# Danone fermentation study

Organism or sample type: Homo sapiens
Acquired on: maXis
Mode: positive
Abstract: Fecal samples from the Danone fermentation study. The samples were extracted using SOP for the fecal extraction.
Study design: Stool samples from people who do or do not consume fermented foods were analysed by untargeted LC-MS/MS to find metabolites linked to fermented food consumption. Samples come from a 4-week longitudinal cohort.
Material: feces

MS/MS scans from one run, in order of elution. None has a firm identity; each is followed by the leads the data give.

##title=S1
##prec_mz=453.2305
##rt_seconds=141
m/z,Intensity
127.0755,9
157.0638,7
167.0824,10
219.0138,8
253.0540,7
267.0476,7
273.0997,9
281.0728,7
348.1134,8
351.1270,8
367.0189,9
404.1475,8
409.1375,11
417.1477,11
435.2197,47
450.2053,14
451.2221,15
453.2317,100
Losses from the precursor: H2O to 435.2197. Small ions: 127.0755 C7H11O2+.

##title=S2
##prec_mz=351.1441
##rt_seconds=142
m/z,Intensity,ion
115.0571,11,
165.0692,20,C13H9+
181.0642,19,C13H9O+
193.0956,12,
196.0861,18,
197.0985,10,
209.0781,13,
212.0854,12,
237.0933,20,
239.1089,45,
255.1014,21,C16H15O3+
283.0959,59,C17H15O4+
301.1026,13,
303.1220,17,C17H19O5+
315.1220,100,C18H19O5+
316.1278,18,
333.1339,55,C18H21O6+
351.1436,36,C18H23O7+ precursor
Ion formula probably C18H23O7+.

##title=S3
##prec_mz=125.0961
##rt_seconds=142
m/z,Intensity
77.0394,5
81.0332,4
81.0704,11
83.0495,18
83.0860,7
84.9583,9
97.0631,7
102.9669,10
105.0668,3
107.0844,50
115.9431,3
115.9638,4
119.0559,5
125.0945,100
The ion is C8H13O+. This scan alone may not settle the call.

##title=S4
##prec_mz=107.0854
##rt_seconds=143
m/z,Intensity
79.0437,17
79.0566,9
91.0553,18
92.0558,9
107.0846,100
Ion formula probably C8H11+.

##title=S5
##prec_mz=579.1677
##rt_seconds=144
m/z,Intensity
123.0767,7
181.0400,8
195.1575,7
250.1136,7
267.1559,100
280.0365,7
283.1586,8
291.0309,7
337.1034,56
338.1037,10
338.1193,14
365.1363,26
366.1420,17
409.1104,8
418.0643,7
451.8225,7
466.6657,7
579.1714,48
Ion formula probably C27H31O14+. This scan alone may not settle the call. Some main peaks are unassigned, so the spectrum may be mixed.

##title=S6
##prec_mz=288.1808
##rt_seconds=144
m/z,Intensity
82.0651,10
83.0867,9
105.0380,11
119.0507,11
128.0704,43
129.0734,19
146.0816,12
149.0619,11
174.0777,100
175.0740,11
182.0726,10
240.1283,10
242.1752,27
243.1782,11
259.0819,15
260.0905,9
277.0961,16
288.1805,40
Ion formula probably C14H26NO5+. This scan alone may not settle the call.

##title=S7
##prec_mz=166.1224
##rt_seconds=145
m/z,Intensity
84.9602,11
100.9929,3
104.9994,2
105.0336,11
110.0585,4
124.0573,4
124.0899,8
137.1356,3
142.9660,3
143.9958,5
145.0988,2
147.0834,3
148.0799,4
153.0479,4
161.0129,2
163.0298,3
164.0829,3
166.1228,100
Ion formula probably C10H16NO+. This scan alone may not settle the call.

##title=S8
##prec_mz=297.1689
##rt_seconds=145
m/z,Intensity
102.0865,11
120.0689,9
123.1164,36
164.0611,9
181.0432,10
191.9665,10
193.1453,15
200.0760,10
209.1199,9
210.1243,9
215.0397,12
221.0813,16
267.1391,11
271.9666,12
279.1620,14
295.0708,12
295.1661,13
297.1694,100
Ion formula probably C16H25O5+.

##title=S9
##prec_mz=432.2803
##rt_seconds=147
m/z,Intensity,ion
89.0596,39,C4H9O2+
123.0461,6,
133.0868,33,C6H13O3+
134.0891,3,
177.1100,12,
178.1113,5,
207.0987,4,
233.0827,3,
256.0836,4,
258.2716,4,
292.1027,4,
353.0998,3,
360.0359,4,
371.2242,7,
415.2023,7,
415.2536,100,C18H39O10+
416.2611,24,
432.2798,57,C18H42NO10+ precursor
Ion formula probably C18H42NO10+. This ion alone may not settle the call.

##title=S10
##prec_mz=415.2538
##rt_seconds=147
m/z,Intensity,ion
87.0444,10,C4H7O2+
89.0586,75,
133.0856,85,C6H13O3+
162.0768,9,
167.0978,6,
177.1128,73,C8H17O4+
178.1157,10,
183.1010,6,C10H15O3+
190.0201,6,
202.1070,6,
203.1120,7,
221.1388,10,C10H21O5+
222.1351,9,
265.1131,6,
283.0207,7,
327.2041,15,
413.1397,10,
415.2525,100,C18H39O10+ precursor
Likely Nonaethylene glycol, OCCOCCOCCOCCOCCOCCOCCOCCOCCO (C18H38O10, [M+H]+). Likely class: Organooxygen compounds.
Chance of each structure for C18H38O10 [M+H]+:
- Nonaethylene glycol, OCCOCCOCCOCCOCCOCCOCCOCCOCCO (0.82)
- OCCOCCOCCOCC(COCCO)COCCOCCOCCO (0.06)
- none of these (0.12)

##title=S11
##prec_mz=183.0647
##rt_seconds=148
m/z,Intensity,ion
77.0382,7,C6H5+ phenyl
95.0498,58,C6H7O+
97.9687,15,
105.0468,8,
113.9648,7,
115.9868,8,
119.0851,10,
123.0211,9,
123.0430,88,C7H7O2+
125.0203,7,
131.9740,13,
140.0450,14,
151.0754,11,
155.0695,65,C8H11O3+
159.9706,9,
165.0901,10,
170.0605,8,
183.0663,100,C9H11O4+ precursor
Likely Syringaldehyde, COc1cc(C=O)cc(OC)c1O (C9H10O4, [M+H]+).
Chance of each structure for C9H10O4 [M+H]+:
- Syringaldehyde, COc1cc(C=O)cc(OC)c1O (0.75)
- none of these (0.25)

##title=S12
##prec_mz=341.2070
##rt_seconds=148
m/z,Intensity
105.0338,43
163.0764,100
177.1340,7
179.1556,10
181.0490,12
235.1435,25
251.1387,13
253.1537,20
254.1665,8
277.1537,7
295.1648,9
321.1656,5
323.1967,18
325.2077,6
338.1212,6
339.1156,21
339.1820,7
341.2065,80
Ion formula probably C17H29N2O5+. This scan alone may not settle the call.

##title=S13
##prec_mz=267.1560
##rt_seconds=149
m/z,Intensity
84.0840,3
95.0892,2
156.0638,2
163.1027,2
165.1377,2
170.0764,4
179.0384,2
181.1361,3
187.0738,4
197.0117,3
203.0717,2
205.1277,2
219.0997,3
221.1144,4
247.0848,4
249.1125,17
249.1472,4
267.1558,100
Ion formula probably C13H24NaO4+. This scan alone may not settle the call.

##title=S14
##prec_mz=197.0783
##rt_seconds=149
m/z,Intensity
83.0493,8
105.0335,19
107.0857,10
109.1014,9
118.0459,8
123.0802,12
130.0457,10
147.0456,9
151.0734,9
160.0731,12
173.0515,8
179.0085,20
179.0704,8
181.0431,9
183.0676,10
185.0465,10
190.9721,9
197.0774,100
Ion formula probably C8H14NaO4+. This scan alone may not settle the call.

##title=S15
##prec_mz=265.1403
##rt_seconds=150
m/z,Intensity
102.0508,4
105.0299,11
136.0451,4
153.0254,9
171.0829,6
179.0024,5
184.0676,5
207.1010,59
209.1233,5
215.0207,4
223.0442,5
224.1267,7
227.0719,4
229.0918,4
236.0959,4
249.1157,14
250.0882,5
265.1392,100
Ion formula probably C13H22NaO4+. This scan alone may not settle the call.

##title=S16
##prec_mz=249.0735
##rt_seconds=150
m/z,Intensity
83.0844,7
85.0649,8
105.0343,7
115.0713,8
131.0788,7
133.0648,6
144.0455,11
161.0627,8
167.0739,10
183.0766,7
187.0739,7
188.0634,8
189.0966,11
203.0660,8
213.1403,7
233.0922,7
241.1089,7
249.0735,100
Ion formula probably C11H14NaO5+. This scan alone may not settle the call.

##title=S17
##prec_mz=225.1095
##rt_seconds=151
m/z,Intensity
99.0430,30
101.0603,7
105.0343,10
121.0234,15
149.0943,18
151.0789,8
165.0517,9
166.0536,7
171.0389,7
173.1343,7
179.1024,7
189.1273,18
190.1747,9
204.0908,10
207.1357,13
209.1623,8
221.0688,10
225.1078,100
Small ions: 101.0603 C5H9O2+.

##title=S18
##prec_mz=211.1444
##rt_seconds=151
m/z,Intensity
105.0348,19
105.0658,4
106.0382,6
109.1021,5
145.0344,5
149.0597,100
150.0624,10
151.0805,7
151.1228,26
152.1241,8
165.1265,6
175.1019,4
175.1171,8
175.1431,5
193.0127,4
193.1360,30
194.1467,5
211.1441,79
Ion formula probably C11H19N2O2+.

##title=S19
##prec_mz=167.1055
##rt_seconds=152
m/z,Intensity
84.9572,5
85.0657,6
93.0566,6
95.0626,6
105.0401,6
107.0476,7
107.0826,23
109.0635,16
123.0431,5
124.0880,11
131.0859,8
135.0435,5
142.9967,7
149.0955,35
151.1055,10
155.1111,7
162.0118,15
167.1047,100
Losses from the precursor: H2O to 149.0955.

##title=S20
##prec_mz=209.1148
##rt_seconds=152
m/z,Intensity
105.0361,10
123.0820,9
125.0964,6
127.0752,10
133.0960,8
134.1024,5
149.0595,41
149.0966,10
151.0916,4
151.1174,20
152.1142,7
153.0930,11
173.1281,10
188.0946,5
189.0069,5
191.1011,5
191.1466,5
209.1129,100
Small ions: 125.0964 C8H13O+.

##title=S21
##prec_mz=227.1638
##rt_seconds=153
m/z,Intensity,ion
81.0719,8,
109.0978,6,
119.0841,14,
123.0806,28,C8H11O+
127.0750,14,C7H11O2+
127.1125,12,C8H15O+
131.0860,6,C10H11+
133.0988,7,
135.0788,10,
151.1114,9,C10H15O+
153.0893,18,
173.1349,18,
182.1205,6,
191.1427,30,C13H19O+
209.1059,12,
209.1542,100,C13H21O2+
210.1557,10,
210.9999,6,
Ion C13H23O3+, likely [M+H]+ of C13H22O3; structure open.

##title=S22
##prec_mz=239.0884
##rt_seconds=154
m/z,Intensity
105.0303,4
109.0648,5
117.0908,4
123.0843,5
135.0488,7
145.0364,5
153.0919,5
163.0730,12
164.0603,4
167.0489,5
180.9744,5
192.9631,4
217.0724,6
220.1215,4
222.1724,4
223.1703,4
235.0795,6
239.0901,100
Ion formula probably C10H16NaO5+. This ion alone may not settle the call.

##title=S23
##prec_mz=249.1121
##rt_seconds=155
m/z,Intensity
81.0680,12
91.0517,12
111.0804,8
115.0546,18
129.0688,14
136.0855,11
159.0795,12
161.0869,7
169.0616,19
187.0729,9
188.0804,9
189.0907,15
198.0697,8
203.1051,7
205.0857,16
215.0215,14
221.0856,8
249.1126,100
The ion is C14H17O4+.

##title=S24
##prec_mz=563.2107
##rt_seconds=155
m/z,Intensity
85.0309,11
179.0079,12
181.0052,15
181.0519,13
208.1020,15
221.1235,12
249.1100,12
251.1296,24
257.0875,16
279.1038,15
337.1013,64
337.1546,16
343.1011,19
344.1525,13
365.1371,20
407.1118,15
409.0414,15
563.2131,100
Ion formula probably C26H36NaO12+. This scan alone may not settle the call.

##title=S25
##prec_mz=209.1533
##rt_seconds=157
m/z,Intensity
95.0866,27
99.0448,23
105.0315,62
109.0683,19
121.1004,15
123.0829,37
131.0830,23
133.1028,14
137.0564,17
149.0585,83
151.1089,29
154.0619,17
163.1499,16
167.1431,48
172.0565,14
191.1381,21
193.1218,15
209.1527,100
The ion is C13H21O2+.
